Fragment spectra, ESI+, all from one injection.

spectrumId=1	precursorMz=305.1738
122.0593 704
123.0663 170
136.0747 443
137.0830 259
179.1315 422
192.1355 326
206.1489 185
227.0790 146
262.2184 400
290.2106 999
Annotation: Not annotated. tR 231 s.

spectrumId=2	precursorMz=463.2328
107.0492 999 C7H7O+
108.0526 248
131.0490 349 C9H7O+
145.0629 213
147.0821 289
149.0582 236
173.0597 423 C11H9O2+
187.1077 178
197.0605 332 C13H9O2+
211.0776 171
Annotation: [M+H]+ of C25H34O8; a weak lead is OCC1OC(OC(CCCCc2ccc(O)cc2)CCc2ccc(O)cc2)C(O)C(O)C1O or something close to it. Estimated probability 0.58. tR 227 s.
Candidates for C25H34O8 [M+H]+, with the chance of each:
OCC1OC(OC(CCCCc2ccc(O)cc2)CCc2ccc(O)cc2)C(O)C(O)C1O (20%)
not listed (80%)

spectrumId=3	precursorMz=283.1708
105.0683 57
107.0490 999 C7H7O+ (loss of C12H16O)
108.0524 100
121.0275 218 C7H5O2+ (loss of C12H18)
121.0654 85 C8H9O+ (loss of C11H14O)
133.0656 83 C9H9O+ (loss of C10H14O)
147.0788 123
165.0679 41
176.0437 55
281.1754 55
Annotation: Ion C19H23O2+, likely [M+H]+ of C19H22O2; structure open. This scan alone may not settle the call. Estimated probability 0.73. tR 225 s.

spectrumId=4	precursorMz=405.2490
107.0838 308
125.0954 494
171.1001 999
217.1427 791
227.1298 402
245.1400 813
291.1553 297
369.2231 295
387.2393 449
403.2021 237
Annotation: Best ion formula, uncertain: C20H37O8+. This scan alone may not settle the call. tR 255 s.

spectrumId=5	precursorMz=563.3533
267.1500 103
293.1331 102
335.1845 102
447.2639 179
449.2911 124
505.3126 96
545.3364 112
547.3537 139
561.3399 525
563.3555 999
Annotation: Best ion formula, uncertain: C30H52NaO8+. This scan alone may not settle the call. tR 270 s.

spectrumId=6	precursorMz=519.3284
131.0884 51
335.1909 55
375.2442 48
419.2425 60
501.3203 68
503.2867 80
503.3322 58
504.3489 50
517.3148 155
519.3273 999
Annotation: Best ion formula, uncertain: C28H48NaO7+. This scan alone may not settle the call. tR 280 s.

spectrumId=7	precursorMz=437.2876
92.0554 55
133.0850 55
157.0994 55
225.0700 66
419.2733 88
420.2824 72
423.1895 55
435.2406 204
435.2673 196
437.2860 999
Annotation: Unknown. tR 236 s.

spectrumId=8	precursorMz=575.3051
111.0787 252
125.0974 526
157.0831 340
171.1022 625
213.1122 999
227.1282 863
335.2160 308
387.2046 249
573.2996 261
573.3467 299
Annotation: Best ion formula, uncertain: C28H47O12+. This scan alone may not settle the call. tR 287 s.

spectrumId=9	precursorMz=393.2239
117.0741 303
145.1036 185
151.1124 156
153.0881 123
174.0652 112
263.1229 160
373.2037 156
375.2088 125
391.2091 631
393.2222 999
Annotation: Small ions: 151.1124 C10H15O+. tR 234 s.

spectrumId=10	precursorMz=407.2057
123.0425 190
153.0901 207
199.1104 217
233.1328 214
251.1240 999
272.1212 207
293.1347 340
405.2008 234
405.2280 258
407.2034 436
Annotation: Not annotated. tR 231 s.

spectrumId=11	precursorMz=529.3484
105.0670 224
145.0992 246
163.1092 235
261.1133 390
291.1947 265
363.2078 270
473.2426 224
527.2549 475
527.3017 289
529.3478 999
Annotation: Best ion formula, uncertain: C30H50NaO6+. This scan alone may not settle the call. tR 280 s.

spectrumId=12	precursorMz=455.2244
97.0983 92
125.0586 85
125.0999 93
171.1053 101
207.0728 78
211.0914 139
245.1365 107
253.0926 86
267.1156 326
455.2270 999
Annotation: Best ion formula, uncertain: C21H36NaO9+. This scan alone may not settle the call. tR 261 s.

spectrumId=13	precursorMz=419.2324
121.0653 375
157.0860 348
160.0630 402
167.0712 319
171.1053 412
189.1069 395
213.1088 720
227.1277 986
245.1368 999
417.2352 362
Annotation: Small ions: 167.0712 C9H11O3+, 121.0653 C8H9O+. tR 249 s.

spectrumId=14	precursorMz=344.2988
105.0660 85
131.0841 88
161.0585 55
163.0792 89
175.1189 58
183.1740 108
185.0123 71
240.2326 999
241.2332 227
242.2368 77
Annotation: The ion is C19H39N2O3+. Likely class: Carboxylic acids and derivatives. What was isolated is the M+1 isotope of that ion. Estimated probability 0.98. tR 274 s.

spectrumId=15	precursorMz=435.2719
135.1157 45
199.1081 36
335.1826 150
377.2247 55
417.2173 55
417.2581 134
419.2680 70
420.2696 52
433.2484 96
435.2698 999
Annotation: Not annotated. tR 245 s.

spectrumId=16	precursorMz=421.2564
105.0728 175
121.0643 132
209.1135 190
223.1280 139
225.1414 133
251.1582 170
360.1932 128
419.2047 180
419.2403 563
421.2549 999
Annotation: No confident match or formula. tR 241 s.

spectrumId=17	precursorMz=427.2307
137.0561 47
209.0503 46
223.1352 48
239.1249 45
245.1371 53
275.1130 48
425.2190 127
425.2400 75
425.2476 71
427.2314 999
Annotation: Best ion formula, uncertain: C20H36NaO8+. This ion alone may not settle the call. tR 254 s.

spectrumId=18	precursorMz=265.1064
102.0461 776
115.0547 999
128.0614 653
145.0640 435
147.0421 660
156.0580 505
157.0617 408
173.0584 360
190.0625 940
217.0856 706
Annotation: Ion C14H17O5+, likely [M+H]+ of C14H16O5; structure open. tR 229 s.

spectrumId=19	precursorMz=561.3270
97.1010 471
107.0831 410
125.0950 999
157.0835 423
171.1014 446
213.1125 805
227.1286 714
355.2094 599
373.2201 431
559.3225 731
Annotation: Best ion formula, uncertain: C28H49O11+. tR 292 s.

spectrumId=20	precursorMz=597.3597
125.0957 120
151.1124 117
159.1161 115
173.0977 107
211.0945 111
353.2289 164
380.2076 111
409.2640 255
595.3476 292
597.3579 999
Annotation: Small ions: 159.1161 C12H15+, 151.1124 C10H15O+. tR 284 s.

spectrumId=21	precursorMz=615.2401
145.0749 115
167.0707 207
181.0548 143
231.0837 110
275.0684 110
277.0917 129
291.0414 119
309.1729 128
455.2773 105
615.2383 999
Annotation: Best ion formula, uncertain: C30H40NaO12+. This scan alone may not settle the call. tR 228 s.

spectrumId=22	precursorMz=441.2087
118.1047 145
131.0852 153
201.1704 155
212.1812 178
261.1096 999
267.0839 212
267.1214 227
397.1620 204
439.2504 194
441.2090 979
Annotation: Best ion formula, uncertain: C20H34NaO9+. This ion alone may not settle the call. tR 250 s.

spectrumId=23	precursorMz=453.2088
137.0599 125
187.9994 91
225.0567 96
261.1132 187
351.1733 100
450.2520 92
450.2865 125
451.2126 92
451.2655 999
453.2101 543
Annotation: No annotation. tR 254 s.

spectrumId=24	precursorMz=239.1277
73.9990 40
76.0313 44
80.9173 51
104.9457 40
105.0334 999 C7H5O+ (loss of C6H14O3)
106.0353 101
141.0674 49
163.0757 385 C10H11O2+ (loss of C3H8O2)
164.0806 45
181.0602 50
Annotation: Ion C13H19O4+, likely [M+H]+ of C13H18O4; structure open. This scan alone may not settle the call. Estimated probability 0.81. tR 253 s.

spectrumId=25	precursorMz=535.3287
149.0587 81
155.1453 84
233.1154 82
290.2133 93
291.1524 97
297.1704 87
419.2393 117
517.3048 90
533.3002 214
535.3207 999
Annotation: No annotation. tR 258 s.

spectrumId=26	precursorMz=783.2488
149.0961 216 C10H13O+
167.0725 235
175.1105 277 C12H15O+
181.0482 175 C7H10NaO4+
233.1348 163
283.1875 167 C14H28NaO4+
355.1177 177 C20H19O6+
365.0838 177 C15H18NaO9+
440.1550 221 C17H28O13+•
783.2508 999 C37H44NaO17+ (precursor)
Annotation: Best ion formula, uncertain: C37H44NaO17+. This ion alone may not settle the call. Estimated probability 0.66. tR 224 s.

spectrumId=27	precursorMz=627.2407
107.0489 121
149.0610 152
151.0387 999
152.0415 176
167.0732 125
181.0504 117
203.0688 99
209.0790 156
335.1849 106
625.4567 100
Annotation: Unknown. tR 235 s.

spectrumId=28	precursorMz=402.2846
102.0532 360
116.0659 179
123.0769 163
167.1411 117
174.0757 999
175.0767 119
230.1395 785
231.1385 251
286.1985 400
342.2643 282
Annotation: Best ion formula, uncertain: C21H40NO6+. tR 288 s.

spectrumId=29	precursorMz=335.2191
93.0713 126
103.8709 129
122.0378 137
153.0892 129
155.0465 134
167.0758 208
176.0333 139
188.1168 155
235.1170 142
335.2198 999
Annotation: Best ion formula, uncertain: C18H32NaO4+. This scan alone may not settle the call. tR 280 s.

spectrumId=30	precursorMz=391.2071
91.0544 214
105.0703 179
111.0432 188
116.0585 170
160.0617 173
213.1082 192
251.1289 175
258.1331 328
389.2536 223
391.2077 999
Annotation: Best ion formula, uncertain: C20H32NaO6+. This scan alone may not settle the call. Some main peaks are unassigned, so the spectrum may be mixed. tR 230 s.

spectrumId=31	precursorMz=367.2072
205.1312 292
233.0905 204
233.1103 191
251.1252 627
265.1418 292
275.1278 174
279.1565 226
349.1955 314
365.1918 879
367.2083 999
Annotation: Best ion formula, uncertain: C18H32NaO6+. This scan alone may not settle the call. tR 217 s.

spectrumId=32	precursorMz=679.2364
157.1008 116 C12H13+
159.0770 116 C9H12NaO+
201.1273 145 C14H17O+
335.1796 575 C26H23+
335.2148 113
349.2005 133
351.2137 270 C18H32NaO5+
367.2137 165 C20H31O6+
677.3816 128
679.2376 999 C34H40NaO13+ (precursor)
Annotation: Best ion formula, uncertain: C34H40NaO13+. This ion alone may not settle the call. Estimated probability 0.70. tR 232 s.

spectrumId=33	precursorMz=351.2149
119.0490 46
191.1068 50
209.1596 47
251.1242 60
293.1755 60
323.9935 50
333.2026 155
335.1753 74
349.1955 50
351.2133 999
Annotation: Unassigned. tR 215 s.

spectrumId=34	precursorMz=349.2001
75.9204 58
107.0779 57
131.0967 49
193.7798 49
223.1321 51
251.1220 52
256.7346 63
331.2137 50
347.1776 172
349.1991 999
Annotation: Best ion formula, uncertain: C20H29O5+. This scan alone may not settle the call. tR 247 s.

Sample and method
Organism listed for the study: Homo sapiens
Acquired on: maXis
Preparation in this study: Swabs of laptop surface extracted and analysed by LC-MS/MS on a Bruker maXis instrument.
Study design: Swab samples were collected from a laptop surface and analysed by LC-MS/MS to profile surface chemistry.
Material: laptop surface swab
Setting: laptop surface
Project: laptop v3
